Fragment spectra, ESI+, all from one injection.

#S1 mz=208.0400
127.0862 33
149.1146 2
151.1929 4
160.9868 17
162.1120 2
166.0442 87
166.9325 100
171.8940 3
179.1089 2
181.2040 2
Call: Likely inorganic or metal-containing ion. A better scan would help confirm this. Retention 22.8 min.

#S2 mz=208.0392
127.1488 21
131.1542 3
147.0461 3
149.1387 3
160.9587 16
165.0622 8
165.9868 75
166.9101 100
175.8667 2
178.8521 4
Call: Likely inorganic or metal-containing ion. A better scan would help confirm this. Retention 22.8 min.

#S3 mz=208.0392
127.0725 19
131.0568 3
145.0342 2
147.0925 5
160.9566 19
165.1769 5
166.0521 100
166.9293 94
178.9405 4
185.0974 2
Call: Likely inorganic or metal-containing ion. A better scan would help confirm this. Retention 22.8 min.

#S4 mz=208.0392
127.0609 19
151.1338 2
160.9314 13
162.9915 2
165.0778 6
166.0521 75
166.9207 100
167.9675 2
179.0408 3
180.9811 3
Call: Likely inorganic or metal-containing ion. A better scan would help confirm this. Retention 22.9 min.

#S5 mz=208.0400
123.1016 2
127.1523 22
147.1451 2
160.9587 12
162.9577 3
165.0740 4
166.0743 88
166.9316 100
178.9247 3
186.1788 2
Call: Likely inorganic or metal-containing ion. A better scan would help confirm this. Retention 22.9 min.

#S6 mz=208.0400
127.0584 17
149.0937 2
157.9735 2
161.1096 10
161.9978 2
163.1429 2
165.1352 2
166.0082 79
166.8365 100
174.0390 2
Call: Likely inorganic or metal-containing ion. A better scan would help confirm this. Retention 22.9 min.

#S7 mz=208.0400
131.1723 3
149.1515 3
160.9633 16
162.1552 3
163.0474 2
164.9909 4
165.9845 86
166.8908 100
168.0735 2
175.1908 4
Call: Likely inorganic or metal-containing ion. A better scan would help confirm this. Retention 22.9 min.

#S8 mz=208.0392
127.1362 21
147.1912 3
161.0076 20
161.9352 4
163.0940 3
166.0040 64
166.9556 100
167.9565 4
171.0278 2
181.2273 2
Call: Likely inorganic or metal-containing ion. A better scan would help confirm this. Retention 23.0 min.

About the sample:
Source: Thalassiosira pseudonana
Acquired on: Thermo Scientific LTQ FT Ultra
Run details: extract: 90:10 water:acetonitrile; method: reverse phase LC, LTQ FT Ultra, ESI positive
Title: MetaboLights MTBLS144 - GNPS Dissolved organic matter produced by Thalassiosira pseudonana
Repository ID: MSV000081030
